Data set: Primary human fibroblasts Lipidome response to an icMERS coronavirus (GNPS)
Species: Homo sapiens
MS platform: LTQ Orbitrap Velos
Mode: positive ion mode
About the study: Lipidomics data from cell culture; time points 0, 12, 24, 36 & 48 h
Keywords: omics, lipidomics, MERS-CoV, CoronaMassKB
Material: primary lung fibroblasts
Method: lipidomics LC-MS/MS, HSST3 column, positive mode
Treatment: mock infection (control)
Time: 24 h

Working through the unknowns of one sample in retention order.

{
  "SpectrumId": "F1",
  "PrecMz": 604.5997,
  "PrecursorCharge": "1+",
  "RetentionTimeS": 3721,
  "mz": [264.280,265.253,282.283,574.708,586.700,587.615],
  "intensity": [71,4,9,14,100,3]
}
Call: Likely inorganic or metal-containing ion.

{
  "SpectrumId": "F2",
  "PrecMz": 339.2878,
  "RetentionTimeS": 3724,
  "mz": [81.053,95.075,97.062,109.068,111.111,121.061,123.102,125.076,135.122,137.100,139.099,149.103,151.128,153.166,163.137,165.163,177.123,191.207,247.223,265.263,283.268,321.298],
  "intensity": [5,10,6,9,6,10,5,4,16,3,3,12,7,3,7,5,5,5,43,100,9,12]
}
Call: Composition C21H39O3+; not identified further. A better scan would help confirm this. Much of the strong signal is not assigned to this ion.

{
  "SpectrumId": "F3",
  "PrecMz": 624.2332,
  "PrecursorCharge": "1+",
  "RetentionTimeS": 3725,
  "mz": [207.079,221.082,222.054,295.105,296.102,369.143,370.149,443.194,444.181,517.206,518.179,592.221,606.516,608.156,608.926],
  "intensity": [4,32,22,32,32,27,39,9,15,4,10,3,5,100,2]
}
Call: Likely siloxane background ion. A better scan would help confirm this.

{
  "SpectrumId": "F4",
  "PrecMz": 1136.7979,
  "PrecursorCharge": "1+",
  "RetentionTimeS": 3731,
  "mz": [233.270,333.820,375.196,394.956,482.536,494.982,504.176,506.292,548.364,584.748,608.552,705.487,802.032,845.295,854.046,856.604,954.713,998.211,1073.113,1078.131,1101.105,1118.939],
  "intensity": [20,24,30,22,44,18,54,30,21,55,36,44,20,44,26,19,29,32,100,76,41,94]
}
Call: Best ion formula, uncertain: C60H114NO18+. Another ion of the same compound would help confirm this. Much of the strong signal is not assigned to this ion.

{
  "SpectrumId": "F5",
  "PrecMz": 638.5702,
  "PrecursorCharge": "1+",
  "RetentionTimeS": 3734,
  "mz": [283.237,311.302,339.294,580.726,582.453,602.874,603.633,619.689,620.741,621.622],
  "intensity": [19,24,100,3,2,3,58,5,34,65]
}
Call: Composition C39H76NO5+; not identified further.

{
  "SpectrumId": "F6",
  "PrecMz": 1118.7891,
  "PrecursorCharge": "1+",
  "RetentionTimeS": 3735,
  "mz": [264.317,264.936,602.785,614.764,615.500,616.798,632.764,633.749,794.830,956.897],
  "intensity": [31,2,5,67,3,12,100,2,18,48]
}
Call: Composition C60H112NO17+; not identified further. A better scan would help confirm this. Much of the strong signal is not assigned to this ion.

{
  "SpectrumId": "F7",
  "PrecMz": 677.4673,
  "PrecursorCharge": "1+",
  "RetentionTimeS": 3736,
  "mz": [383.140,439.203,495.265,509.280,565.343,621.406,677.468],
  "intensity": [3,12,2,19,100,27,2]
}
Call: Best ion formula, uncertain: C43H66O4P+.
Peak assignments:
439.203 C26H32O4P+
509.280 C31H42O4P+ loss of C12H24
565.343 C35H50O4P+ loss of C8H16
621.406 C39H58O4P+ loss of C4H8
677.468 precursor

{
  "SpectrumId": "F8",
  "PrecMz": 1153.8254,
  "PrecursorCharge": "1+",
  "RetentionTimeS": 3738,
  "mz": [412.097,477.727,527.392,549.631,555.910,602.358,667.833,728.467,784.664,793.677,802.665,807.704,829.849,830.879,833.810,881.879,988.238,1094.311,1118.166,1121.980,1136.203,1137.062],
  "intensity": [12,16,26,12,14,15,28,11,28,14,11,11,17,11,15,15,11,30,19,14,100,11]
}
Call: Best ion formula, uncertain: C60H117N2O18+. Another ion of the same compound would help confirm this. Much of the strong signal is not assigned to this ion.

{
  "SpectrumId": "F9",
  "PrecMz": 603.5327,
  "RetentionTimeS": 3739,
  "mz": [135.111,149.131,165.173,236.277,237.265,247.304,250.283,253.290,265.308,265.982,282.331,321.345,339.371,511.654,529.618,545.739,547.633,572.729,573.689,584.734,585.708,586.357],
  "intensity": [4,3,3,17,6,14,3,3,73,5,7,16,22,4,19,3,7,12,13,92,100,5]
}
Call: Composition C39H71O4+; not identified further. A better scan would help confirm this. Much of the strong signal is not assigned to this ion.

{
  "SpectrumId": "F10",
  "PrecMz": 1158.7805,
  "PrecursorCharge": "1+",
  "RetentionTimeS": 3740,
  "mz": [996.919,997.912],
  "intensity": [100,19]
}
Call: Best ion formula, uncertain: C60H113NNaO18+. A better scan would help confirm this.

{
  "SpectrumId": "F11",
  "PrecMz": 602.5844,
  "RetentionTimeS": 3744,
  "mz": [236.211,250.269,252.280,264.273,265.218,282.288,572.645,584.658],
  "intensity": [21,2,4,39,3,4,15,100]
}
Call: Composition C40H76NO2+; not identified further. A better scan would help confirm this. Much of the strong signal is not assigned to this ion.

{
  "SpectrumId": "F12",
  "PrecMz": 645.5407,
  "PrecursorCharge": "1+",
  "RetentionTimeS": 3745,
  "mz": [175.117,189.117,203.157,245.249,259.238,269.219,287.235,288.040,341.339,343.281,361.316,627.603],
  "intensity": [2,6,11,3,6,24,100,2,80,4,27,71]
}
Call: Likely formula C41H72O5 ([M+H]+, ion C41H73O5+). A better scan would help confirm this.
Peak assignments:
287.235 C20H31O+
341.339 C22H45O2+

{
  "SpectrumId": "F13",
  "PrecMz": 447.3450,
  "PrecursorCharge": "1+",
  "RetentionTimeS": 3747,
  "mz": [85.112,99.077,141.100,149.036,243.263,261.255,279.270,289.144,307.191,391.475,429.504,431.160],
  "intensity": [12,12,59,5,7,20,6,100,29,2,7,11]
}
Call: Composition C28H47O4+; not identified further. A better scan would help confirm this. Much of the strong signal is not assigned to this ion.

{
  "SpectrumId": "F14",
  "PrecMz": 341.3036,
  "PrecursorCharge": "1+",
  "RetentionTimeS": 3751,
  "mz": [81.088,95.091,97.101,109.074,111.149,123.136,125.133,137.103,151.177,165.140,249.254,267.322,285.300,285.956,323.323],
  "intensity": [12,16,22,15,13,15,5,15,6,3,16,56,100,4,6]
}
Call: Best ion formula, uncertain: C21H41O3+. A better scan would help confirm this.

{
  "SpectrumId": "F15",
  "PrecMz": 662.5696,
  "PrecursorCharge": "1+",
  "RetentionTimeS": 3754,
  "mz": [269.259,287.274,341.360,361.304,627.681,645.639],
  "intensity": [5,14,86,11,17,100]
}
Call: Composition C41H76NO5+; not identified further. A better scan would help confirm this. Much of the strong signal is not assigned to this ion.

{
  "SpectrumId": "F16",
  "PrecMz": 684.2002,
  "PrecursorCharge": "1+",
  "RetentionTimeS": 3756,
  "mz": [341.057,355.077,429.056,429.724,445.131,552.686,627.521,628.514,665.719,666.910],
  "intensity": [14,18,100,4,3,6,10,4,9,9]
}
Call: Likely siloxane background ion. A better scan would help confirm this.

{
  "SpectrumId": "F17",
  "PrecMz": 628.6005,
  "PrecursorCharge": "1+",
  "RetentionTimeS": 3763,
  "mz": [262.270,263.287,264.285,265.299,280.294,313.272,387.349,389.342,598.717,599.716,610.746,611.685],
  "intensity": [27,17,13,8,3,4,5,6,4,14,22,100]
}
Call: Composition C42H78NO2+; not identified further. A better scan would help confirm this. Much of the strong signal is not assigned to this ion.

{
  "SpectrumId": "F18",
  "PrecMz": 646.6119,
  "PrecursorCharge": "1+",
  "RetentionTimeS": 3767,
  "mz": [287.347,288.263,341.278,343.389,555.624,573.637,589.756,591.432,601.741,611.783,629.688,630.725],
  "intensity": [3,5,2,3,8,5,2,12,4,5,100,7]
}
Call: Best ion formula, uncertain: C42H80NO3+. A better scan would help confirm this. Much of the strong signal is not assigned to this ion.

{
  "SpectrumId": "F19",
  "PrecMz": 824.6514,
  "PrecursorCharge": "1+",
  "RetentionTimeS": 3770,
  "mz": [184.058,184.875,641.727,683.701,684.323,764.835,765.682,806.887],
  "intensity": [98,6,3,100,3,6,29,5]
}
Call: Best ion formula, uncertain: C48H91NO7P+. A better scan would help confirm this.

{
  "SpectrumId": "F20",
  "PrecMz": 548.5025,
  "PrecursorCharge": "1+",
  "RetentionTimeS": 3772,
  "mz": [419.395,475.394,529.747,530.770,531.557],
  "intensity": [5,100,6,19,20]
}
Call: Best ion formula, uncertain: C35H66NO3+. A better scan would help confirm this. Much of the strong signal is not assigned to this ion.

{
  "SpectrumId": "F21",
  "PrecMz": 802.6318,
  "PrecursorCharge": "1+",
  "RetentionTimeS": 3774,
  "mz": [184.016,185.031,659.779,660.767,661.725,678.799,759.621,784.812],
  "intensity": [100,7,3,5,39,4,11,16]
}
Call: Likely formula C45H88NO8P ([M+H]+, ion C45H89NO8P+). A better scan would help confirm this.
Peak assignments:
184.016 C7H7NO3P+
759.621 C44H88O7P+ loss of HNCO

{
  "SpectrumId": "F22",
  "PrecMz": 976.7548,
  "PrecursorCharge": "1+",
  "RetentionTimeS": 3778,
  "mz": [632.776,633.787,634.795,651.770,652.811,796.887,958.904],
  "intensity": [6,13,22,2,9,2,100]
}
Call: Best ion formula, uncertain: C54H104NO13+. The selected precursor is its M+2 isotope peak.
